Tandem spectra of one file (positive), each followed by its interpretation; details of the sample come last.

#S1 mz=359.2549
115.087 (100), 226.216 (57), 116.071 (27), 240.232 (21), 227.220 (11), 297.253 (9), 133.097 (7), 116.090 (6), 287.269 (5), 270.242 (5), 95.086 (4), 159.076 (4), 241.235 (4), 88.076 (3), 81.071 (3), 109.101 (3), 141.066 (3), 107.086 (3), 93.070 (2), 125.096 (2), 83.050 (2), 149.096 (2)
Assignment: Low-mass fragments fit 116.071 C5H10NO2+, 115.087 C5H11N2O+. Ranked ion formulas (unconfirmed): C18H35N2O5+ (score 0.11, explains 87%). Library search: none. It comes off at 263 s.

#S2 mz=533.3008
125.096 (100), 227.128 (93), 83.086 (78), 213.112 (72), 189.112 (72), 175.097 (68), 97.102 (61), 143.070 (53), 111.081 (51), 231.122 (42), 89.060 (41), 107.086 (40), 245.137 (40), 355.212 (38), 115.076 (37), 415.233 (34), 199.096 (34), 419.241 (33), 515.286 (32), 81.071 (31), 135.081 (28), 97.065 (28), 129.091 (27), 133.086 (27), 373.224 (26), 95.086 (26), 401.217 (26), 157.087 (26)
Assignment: Low-mass fragments fit 143.070 C7H11O3+, 135.081 C9H11O+, 129.091 C7H13O2+, 125.096 C8H13O+, 115.076 C6H11O2+, 111.081 C7H11O+, 107.086 C8H11+, 97.102 C7H13+, 97.065 C6H9O+, 95.086 C7H11+, 89.060 C4H9O2+, 83.086 C6H11+, 81.071 C6H9+. No formula scored well. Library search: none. It comes off at 257 s.

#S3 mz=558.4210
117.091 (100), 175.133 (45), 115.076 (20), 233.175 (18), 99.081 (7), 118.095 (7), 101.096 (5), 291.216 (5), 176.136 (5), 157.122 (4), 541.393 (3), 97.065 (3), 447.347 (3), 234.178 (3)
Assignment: [M+NH4]+ of C27H56O10; best candidate, uncertain: PPG (9), CC(O)COC(C)COC(C)COC(C)COC(C)COC(C)COC(C)COC(C)COC(C)CO. Likely class: Organooxygen compounds. It comes off at 259 s.
Structure candidates for C27H56O10 [M+NH4]+, most likely first: 0.67 PPG (9), CC(O)COC(C)COC(C)COC(C)COC(C)COC(C)COC(C)COC(C)COC(C)CO; 0.33 not listed
Peaks: 291.216 = C15H31O5+; 233.175 = C12H25O4+; 175.133 = C9H19O3+; 117.091 = C6H13O2+; 115.076 = C6H11O2+; 101.096 = C6H13O+; 99.081 = C6H11O+

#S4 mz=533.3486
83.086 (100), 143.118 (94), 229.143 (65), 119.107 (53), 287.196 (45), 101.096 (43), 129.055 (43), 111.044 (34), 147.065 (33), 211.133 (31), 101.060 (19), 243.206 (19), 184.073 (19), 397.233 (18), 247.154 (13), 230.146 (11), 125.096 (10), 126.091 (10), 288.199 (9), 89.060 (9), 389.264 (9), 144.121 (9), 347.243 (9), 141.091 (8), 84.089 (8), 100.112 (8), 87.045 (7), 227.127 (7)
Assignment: Low-mass fragments fit 143.118 C7H15N2O+, 141.091 C8H13O2+, 129.055 C6H9O3+, 126.091 C7H12NO+, 125.096 C8H13O+, 119.107 C6H15O2+, 111.044 C6H7O2+, 101.096 C6H13O+, 101.060 C5H9O2+, 100.112 C6H14N+, 89.060 C4H9O2+, 87.045 C4H7O2+, 83.086 C6H11+. No formula scored well. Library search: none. It comes off at 262 s.

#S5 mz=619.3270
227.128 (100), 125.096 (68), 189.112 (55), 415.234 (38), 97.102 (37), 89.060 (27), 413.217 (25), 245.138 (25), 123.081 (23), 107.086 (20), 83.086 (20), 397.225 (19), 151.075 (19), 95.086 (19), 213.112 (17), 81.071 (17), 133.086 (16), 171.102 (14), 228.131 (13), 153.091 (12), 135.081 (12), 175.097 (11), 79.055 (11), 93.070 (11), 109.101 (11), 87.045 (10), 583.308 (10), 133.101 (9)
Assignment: Low-mass fragments fit 171.102 C9H15O3+, 135.081 C9H11O+, 125.096 C8H13O+, 123.081 C8H11O+, 109.101 C8H13+, 107.086 C8H11+, 97.102 C7H13+, 95.086 C7H11+, 93.070 C7H9+, 89.060 C4H9O2+, 87.045 C4H7O2+, 83.086 C6H11+, 81.071 C6H9+, 79.055 C6H7+. No formula scored well. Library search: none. It comes off at 264 s.

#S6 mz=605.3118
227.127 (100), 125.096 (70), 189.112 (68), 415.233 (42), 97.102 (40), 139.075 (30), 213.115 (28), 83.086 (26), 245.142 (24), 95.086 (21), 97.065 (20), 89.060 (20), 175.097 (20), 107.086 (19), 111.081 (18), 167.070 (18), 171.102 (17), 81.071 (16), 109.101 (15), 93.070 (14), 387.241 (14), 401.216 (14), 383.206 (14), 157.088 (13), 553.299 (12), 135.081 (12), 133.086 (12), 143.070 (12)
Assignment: Low-mass fragments fit 171.102 C9H15O3+, 143.070 C7H11O3+, 135.081 C9H11O+, 125.096 C8H13O+, 111.081 C7H11O+, 109.101 C8H13+, 107.086 C8H11+, 97.102 C7H13+, 97.065 C6H9O+, 95.086 C7H11+, 93.070 C7H9+, 89.060 C4H9O2+, 83.086 C6H11+, 81.071 C6H9+. Ranked ion formulas (unconfirmed): C24H49N2O15+ (score 0.09, explains 100%). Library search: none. It comes off at 262 s.

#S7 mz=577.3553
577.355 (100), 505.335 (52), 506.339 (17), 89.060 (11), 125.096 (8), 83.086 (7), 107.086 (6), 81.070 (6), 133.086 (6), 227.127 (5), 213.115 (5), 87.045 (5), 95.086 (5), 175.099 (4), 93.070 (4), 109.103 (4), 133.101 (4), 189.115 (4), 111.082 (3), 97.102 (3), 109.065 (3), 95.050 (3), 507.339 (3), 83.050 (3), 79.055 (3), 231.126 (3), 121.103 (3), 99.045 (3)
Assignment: Best ion formula, uncertain: C40H46N2Na+. This ion alone may not settle the call. It comes off at 260 s.

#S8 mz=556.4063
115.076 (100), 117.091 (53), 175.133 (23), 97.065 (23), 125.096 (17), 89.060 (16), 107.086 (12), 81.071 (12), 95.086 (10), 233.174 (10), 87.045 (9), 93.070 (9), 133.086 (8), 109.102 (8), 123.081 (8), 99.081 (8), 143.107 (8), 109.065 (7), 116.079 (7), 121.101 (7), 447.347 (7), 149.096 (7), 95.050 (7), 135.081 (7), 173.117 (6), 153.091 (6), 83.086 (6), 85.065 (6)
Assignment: Ion C27H58NO10+, likely [M+NH4]+ of C27H54O10; structure open. This scan alone may not settle the call. It comes off at 264 s.
Peaks: 233.174 = C12H25O4+; 175.133 = C9H19O3+; 173.117 = C9H17O3+; 153.091 = C9H13O2+; 149.096 = C10H13O+; 143.107 = C8H15O2+; 135.081 = C9H11O+; 125.096 = C8H13O+; 123.081 = C8H11O+; 121.101 = C9H13+; 117.091 = C6H13O2+; 115.076 = C6H11O2+; 109.102 = C8H13+; 109.065 = C7H9O+; 107.086 = C8H11+; 99.081 = C6H11O+; 97.065 = C6H9O+; 95.086 = C7H11+; 95.050 = C6H7O+; 93.070 = C7H9+; 89.060 = C4H9O2+; 87.045 = C4H7O2+; 85.065 = C5H9O+; 83.086 = C6H11+; 81.071 = C6H9+

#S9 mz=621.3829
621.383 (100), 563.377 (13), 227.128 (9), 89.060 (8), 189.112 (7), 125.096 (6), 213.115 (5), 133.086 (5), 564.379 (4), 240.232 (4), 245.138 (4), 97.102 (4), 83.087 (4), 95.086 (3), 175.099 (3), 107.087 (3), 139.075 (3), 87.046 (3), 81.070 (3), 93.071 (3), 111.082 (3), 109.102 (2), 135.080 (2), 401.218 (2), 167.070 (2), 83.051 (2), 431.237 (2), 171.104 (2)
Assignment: Low-mass fragments fit 135.080 C9H11O+, 125.096 C8H13O+, 109.102 C8H13+, 97.102 C7H13+, 95.086 C7H11+, 93.071 C7H9+, 89.060 C4H9O2+, 81.070 C6H9+. No formula scored well. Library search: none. It comes off at 259 s.

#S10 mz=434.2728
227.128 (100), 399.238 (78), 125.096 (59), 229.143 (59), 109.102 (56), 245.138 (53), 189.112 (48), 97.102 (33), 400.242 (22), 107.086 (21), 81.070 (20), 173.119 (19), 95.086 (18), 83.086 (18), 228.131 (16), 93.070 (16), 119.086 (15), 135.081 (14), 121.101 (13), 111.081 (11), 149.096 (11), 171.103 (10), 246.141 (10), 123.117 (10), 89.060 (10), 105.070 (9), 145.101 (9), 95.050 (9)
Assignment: Ion C21H40NO8+, likely [M+NH4]+ of C21H36O8; structure open. It comes off at 261 s.
Peaks: 399.238 = C21H35O7+; 245.138 = C12H21O5+; 229.143 = C12H21O4+; 227.128 = C12H19O4+; 189.112 = C9H17O4+; 149.096 = C10H13O+; 145.101 = C11H13+; 135.081 = C9H11O+; 125.096 = C8H13O+; 123.117 = C9H15+; 121.101 = C9H13+; 119.086 = C9H11+; 111.081 = C7H11O+; 109.102 = C8H13+; 107.086 = C8H11+; 105.070 = C8H9+; 97.102 = C7H13+; 95.086 = C7H11+; 95.050 = C6H7O+; 93.070 = C7H9+; 89.060 = C4H9O2+; 83.086 = C6H11+; 81.070 = C6H9+

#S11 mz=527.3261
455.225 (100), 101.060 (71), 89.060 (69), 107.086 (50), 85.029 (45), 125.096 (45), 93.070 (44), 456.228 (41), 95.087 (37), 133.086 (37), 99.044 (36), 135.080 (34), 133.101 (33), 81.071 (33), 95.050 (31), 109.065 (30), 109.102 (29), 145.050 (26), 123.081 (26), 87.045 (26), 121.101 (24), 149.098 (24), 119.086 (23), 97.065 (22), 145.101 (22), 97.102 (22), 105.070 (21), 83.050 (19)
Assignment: Low-mass fragments fit 145.101 C11H13+, 135.080 C9H11O+, 125.096 C8H13O+, 123.081 C8H11O+, 121.101 C9H13+, 119.086 C9H11+, 109.102 C8H13+, 109.065 C7H9O+, 107.086 C8H11+, 105.070 C8H9+, 101.060 C5H9O2+, 99.044 C5H7O2+, 97.102 C7H13+, 97.065 C6H9O+, 95.050 C6H7O+, 93.070 C7H9+, 89.060 C4H9O2+, 87.045 C4H7O2+, 85.029 C4H5O2+, 83.050 C5H7O+, 81.071 C6H9+. No formula scored well. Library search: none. It comes off at 264 s.

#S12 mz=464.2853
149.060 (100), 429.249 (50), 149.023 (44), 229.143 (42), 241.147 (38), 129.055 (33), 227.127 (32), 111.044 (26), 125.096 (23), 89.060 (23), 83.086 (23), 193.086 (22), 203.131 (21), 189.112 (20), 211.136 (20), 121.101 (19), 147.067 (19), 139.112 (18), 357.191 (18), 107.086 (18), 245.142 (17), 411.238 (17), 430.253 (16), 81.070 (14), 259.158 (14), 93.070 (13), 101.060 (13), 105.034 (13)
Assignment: Best ion formula, uncertain: C22H42NO9+. It comes off at 258 s.
Peaks: 429.249 = C22H37O8+; 411.238 = C22H35O7+; 245.142 = C15H19NO2+•; 241.147 = C16H19NO+•; 229.143 = C12H21O4+; 227.127 = C12H19O4+; 211.136 = C15H17N+•; 203.131 = C13H17NO+•; 193.086 = C11H13O3+; 189.112 = C9H17O4+; 149.060 = C9H9O2+; 149.023 = C8H5O3+; 139.112 = C9H15O+; 129.055 = C6H9O3+; 125.096 = C8H13O+; 121.101 = C9H13+; 111.044 = C6H7O2+; 107.086 = C8H11+; 105.034 = C7H5O+; 101.060 = C5H9O2+; 93.070 = C7H9+; 89.060 = C4H9O2+; 83.086 = C6H11+; 81.070 = C6H9+

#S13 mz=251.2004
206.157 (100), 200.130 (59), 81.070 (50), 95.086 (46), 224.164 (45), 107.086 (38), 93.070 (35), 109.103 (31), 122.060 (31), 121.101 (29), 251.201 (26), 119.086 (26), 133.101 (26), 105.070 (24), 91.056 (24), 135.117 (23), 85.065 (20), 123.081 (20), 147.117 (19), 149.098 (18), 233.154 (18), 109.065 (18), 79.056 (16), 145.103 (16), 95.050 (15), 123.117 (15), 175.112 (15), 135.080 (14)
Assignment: Composition C16H27O2+; not identified further. It comes off at 258 s.

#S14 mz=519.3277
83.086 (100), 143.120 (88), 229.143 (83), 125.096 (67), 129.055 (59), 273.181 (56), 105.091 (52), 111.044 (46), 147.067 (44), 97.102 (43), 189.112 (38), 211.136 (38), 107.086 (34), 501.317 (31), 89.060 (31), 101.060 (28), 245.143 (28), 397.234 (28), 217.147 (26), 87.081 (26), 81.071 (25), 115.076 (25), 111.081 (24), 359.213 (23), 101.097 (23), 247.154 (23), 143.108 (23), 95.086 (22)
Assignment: Mass differences fit H2O to 501.317. Low-mass fragments fit 129.055 C6H9O3+, 125.096 C8H13O+, 115.076 C6H11O2+, 111.081 C7H11O+, 111.044 C6H7O2+, 107.086 C8H11+, 105.091 C5H13O2+, 101.097 C6H13O+, 101.060 C5H9O2+, 97.102 C7H13+, 95.086 C7H11+, 89.060 C4H9O2+, 87.081 C5H11O+, 83.086 C6H11+, 81.071 C6H9+. No formula scored well. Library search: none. It comes off at 260 s.

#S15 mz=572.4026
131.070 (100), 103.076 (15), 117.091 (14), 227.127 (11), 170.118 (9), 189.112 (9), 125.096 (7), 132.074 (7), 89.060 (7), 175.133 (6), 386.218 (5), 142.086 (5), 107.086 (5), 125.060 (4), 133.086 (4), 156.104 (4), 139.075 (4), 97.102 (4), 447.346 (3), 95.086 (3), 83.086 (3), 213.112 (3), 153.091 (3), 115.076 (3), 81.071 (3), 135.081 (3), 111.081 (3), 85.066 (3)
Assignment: Best ion formula, uncertain: C27H58NO11+. The call may need more than this one scan. It comes off at 257 s.
Structure candidates for C27H54O11 [M+NH4]+, most likely first: 0.39 CCCCCCCCC(=O)OCCOCCOCCOCCOCCOCCOCCOCCOCCO; 0.61 not listed
Peaks: 227.127 = C12H19O4+; 189.112 = C9H17O4+; 175.133 = C9H19O3+; 170.118 = C9H16NO2+; 131.070 = C6H11O3+; 125.096 = C8H13O+; 125.060 = C7H9O2+; 117.091 = C6H13O2+; 107.086 = C8H11+; 103.076 = C5H11O2+; 89.060 = C4H9O2+

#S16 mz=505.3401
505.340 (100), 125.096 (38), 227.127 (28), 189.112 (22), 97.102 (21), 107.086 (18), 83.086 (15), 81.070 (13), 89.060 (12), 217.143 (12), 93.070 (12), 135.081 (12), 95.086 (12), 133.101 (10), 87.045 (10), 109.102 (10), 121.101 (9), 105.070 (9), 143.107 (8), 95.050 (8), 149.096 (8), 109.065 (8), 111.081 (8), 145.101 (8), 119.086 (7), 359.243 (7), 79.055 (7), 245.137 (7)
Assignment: Low-mass fragments fit 149.096 C10H13O+, 145.101 C11H13+, 143.107 C8H15O2+, 135.081 C9H11O+, 125.096 C8H13O+, 121.101 C9H13+, 119.086 C9H11+, 111.081 C7H11O+, 109.102 C8H13+, 109.065 C7H9O+, 107.086 C8H11+, 105.070 C8H9+, 97.102 C7H13+, 95.086 C7H11+, 95.050 C6H7O+, 93.070 C7H9+, 89.060 C4H9O2+, 87.045 C4H7O2+, 83.086 C6H11+, 81.070 C6H9+, 79.055 C6H7+. No formula scored well. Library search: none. It comes off at 261 s.

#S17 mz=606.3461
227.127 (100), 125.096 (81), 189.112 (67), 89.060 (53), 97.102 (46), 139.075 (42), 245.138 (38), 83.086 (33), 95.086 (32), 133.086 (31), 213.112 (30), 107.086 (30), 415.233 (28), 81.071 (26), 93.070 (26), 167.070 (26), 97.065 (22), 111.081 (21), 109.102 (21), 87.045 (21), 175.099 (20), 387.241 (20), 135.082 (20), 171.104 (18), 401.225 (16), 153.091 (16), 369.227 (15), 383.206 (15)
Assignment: Best ion formula, uncertain: C29H52NO12+. It comes off at 265 s.
Peaks: 415.233 = C21H35O8+; 383.206 = C20H31O7+; 369.227 = C20H33O6+; 245.138 = C12H21O5+; 227.127 = C12H19O4+; 213.112 = C11H17O4+; 189.112 = C9H17O4+; 175.099 = C11H13NO+•; 171.104 = C12H13N+•; 167.070 = C9H11O3+; 153.091 = C9H13O2+; 139.075 = C8H11O2+; 125.096 = C8H13O+; 111.081 = C7H11O+; 109.102 = C8H13+; 107.086 = C8H11+; 97.102 = C7H13+; 97.065 = C6H9O+; 95.086 = C7H11+; 93.070 = C7H9+; 89.060 = C4H9O2+; 87.045 = C4H7O2+; 83.086 = C6H11+; 81.071 = C6H9+

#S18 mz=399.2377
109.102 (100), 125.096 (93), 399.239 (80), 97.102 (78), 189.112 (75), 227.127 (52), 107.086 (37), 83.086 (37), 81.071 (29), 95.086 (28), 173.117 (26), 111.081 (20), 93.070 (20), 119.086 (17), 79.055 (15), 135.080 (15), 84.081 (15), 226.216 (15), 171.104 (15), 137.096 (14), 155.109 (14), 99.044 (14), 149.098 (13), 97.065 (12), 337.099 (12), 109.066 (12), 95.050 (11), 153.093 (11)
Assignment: Low-mass fragments fit 173.117 C9H17O3+, 137.096 C9H13O+, 135.080 C9H11O+, 125.096 C8H13O+, 119.086 C9H11+, 111.081 C7H11O+, 109.102 C8H13+, 107.086 C8H11+, 99.044 C5H7O2+, 97.102 C7H13+, 97.065 C6H9O+, 95.086 C7H11+, 95.050 C6H7O+, 93.070 C7H9+, 84.081 C5H10N+, 83.086 C6H11+, 81.071 C6H9+, 79.055 C6H7+. No formula scored well. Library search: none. It comes off at 257 s.

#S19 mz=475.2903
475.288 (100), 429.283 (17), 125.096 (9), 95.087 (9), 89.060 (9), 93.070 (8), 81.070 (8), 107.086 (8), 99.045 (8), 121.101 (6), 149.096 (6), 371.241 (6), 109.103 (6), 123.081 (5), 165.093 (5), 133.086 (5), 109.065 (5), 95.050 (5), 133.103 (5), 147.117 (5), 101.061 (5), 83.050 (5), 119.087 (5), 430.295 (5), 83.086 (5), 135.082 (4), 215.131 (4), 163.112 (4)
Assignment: Low-mass fragments fit 163.112 C11H15O+, 149.096 C10H13O+, 147.117 C11H15+, 125.096 C8H13O+, 123.081 C8H11O+, 121.101 C9H13+, 109.065 C7H9O+, 107.086 C8H11+, 99.045 C5H7O2+, 95.050 C6H7O+, 93.070 C7H9+, 89.060 C4H9O2+, 83.086 C6H11+, 83.050 C5H7O+, 81.070 C6H9+. No formula scored well. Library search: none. It comes off at 258 s.

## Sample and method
Listed for the study as a whole: Homo sapiens, environmental samples
Acquired on: Orbitrap (Q-Exactive)
Study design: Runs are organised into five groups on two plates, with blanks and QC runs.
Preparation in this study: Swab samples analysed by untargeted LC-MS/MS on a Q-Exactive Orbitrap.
Sample: material: swab
